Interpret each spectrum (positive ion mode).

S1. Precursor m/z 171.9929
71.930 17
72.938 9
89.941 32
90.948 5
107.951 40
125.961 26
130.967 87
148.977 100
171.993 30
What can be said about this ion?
Reads as inorganic or metal-containing ion. Eluted at 360 s.

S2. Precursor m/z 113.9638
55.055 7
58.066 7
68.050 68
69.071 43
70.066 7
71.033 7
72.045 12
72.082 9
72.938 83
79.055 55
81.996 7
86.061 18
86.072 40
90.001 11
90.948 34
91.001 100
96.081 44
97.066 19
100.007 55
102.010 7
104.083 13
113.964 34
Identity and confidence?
Likely iron adduct ion: FeC2H4NO+. Eluted at 353 s.

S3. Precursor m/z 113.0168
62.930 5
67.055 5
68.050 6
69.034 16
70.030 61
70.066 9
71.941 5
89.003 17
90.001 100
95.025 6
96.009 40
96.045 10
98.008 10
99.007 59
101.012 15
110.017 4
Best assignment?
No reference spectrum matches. No formula scored well. Eluted at 358 s.

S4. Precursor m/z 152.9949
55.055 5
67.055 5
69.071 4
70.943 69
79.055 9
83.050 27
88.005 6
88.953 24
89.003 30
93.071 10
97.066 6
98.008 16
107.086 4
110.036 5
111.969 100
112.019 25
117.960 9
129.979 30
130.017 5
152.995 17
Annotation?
Reads as inorganic or metal-containing ion. This scan alone may not settle the call. Eluted at 360 s.

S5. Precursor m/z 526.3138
57.034 5 C3H5O+
57.071 25 C4H9+
60.045 14 C2H6NO+
67.055 6 C5H7+
69.071 5 C5H9+
71.086 18 C5H11+
81.071 8 C6H9+
83.086 5 C6H11+
85.102 12 C6H13+
88.040 69 C3H6NO2+
95.086 10 C7H11+
97.102 5 C7H13+
98.985 33 H4O4P+
106.050 31 C3H8NO3+
109.102 5 C8H13+
155.011 25 C3H8O5P+
173.022 6 C3H10O6P+
341.305 100
354.300 9
421.272 24
What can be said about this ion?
The ion is C24H49NO9P+. Likely class: Glycerophospholipids. Eluted at 355 s.

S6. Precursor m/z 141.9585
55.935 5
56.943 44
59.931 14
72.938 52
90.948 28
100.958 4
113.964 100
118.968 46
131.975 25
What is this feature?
Reads as inorganic or metal-containing ion. Eluted at 361 s.

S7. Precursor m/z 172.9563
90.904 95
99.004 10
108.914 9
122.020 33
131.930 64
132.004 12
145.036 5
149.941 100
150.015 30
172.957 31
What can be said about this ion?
Reads as inorganic or metal-containing ion. Eluted at 361 s.

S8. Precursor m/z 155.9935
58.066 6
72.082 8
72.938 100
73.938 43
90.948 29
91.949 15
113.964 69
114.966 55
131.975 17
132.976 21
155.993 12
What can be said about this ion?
Reads as inorganic or metal-containing ion. Eluted at 362 s.

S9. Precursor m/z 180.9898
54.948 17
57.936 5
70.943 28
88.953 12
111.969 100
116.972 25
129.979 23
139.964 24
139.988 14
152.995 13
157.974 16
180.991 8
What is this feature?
Reads as inorganic or metal-containing ion. Eluted at 362 s.

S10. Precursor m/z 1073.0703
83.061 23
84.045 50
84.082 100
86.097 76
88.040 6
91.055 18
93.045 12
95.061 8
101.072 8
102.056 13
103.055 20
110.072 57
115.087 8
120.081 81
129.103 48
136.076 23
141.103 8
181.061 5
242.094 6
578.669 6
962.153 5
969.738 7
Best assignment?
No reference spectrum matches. No formula scored well. By mass alone: 120.081 C8H10N+, 115.087 C5H11N2O+, 110.072 C5H8N3+, 103.055 C8H7+, 102.056 C4H8NO2+, 101.072 C4H9N2O+, 95.061 C5H7N2+, 93.045 C5H5N2+, 91.055 C7H7+, 88.040 C3H6NO2+, 86.097 C5H12N+, 84.082 C5H10N+, 84.045 C4H6NO+, 83.061 C4H7N2+. Eluted at 362 s.

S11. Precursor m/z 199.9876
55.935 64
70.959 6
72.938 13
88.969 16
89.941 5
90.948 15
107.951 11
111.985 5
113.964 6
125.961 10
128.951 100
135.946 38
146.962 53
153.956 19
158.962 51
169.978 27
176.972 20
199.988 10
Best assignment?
Reads as inorganic or metal-containing ion. Eluted at 358 s.

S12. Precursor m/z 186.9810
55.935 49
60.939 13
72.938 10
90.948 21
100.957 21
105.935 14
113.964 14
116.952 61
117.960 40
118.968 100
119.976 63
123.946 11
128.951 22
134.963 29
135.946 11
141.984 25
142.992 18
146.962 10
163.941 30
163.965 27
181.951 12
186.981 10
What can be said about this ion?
Reads as inorganic or metal-containing ion. Eluted at 361 s.

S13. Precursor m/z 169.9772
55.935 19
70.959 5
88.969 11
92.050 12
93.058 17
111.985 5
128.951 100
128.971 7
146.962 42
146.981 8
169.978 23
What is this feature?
Reads as inorganic or metal-containing ion. Eluted at 360 s.

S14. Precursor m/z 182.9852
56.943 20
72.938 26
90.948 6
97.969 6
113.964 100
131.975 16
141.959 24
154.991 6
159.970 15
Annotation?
Reads as inorganic or metal-containing ion. Eluted at 363 s.

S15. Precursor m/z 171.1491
55.055 19 C4H7+ (loss of C5H12N2O)
69.071 8 C5H9+ (loss of C4H10N2O)
70.036 8
72.045 77 C3H6NO+ (loss of C6H13N)
83.086 24 C6H11+ (loss of C3H8N2O)
84.045 23 C4H6NO+ (loss of C5H13N)
88.908 5
88.953 41
89.072 82 C3H9N2O+ (loss of C6H10)
92.050 4 C6H6N+ (loss of C3H13NO)
93.071 6 C7H9+ (loss of C2H10N2O)
95.086 4 C7H11+ (loss of C2H8N2O)
106.964 5
107.086 5 C8H11+ (loss of CH8N2O)
124.974 3
129.980 6
130.050 18
147.945 5
147.990 4
153.091 4
153.127 3
171.150 100 C9H19N2O+ precursor
What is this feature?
Tentatively 3-Cyclohexyl-1,1-dimethylurea, CN(C)C(=O)NC1CCCCC1 (C9H18N2O, [M+H]+). Eluted at 354 s.
Candidates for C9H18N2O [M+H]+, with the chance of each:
  3-Cyclohexyl-1,1-dimethylurea, CN(C)C(=O)NC1CCCCC1 (0.54)
  none of these (0.46)

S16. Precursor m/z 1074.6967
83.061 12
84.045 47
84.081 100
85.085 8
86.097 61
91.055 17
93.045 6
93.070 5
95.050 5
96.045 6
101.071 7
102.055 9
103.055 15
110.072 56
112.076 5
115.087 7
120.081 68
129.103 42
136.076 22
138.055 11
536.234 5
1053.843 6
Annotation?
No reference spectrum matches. No formula scored well. By mass alone: 136.076 C8H10NO+, 129.103 C6H13N2O+, 120.081 C8H10N+, 115.087 C5H11N2O+, 112.076 C6H10NO+, 110.072 C5H8N3+, 103.055 C8H7+, 102.055 C4H8NO2+, 101.071 C4H9N2O+, 96.045 C5H6NO+, 95.050 C6H7O+, 93.070 C7H9+, 93.045 C5H5N2+, 91.055 C7H7+, 86.097 C5H12N+, 84.081 C5H10N+, 84.045 C4H6NO+, 83.061 C4H7N2+. Eluted at 358 s.

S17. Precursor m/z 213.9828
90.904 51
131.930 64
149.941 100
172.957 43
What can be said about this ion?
Reads as inorganic or metal-containing ion. Eluted at 360 s.

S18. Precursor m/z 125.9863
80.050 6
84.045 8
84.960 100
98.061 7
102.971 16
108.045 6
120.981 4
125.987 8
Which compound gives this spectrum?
Likely calcium adduct ion: CaC3H4NO2+. Eluted at 354 s.

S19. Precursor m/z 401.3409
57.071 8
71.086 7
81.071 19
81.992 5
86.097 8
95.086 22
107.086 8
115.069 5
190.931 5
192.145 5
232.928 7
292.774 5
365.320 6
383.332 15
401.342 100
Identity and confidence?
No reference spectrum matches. No formula scored well. Neutral losses: H2O to 383.332. By mass alone: 107.086 C8H11+, 95.086 C7H11+, 86.097 C5H12N+, 81.071 C6H9+, 71.086 C5H11+, 57.071 C4H9+. Eluted at 360 s.

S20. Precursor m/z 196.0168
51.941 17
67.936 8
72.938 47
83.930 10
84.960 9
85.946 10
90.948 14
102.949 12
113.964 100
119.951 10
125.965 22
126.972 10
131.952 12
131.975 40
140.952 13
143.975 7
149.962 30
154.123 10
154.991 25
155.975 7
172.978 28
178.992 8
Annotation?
Reads as inorganic or metal-containing ion. Eluted at 357 s.

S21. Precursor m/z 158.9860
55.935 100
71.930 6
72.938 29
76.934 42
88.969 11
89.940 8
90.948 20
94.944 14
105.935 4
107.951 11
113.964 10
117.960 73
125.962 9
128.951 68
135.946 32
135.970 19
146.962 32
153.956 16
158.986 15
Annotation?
Reads as inorganic or metal-containing ion. Eluted at 359 s.

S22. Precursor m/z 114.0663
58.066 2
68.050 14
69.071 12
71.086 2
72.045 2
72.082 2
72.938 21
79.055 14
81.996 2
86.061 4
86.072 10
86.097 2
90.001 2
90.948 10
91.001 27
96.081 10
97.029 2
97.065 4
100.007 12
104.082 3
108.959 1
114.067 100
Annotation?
The ion is C4H8N3O+. This scan alone may not settle the call. Eluted at 353 s.

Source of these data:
Organism or sample type: Mus musculus
Mass spectrometer: Q Exactive Plus
Preparation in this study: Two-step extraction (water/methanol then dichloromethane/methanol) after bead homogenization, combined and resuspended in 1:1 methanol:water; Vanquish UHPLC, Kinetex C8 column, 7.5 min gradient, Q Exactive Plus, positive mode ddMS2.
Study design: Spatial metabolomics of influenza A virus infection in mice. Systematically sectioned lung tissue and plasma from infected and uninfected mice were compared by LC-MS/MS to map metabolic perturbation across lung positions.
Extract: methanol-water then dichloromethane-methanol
Latitude and longitude as deposited: 35.19 N, 97.44 W
Health: influenza
Material: lung tissue
Treatment: influenza A virus infection
Method: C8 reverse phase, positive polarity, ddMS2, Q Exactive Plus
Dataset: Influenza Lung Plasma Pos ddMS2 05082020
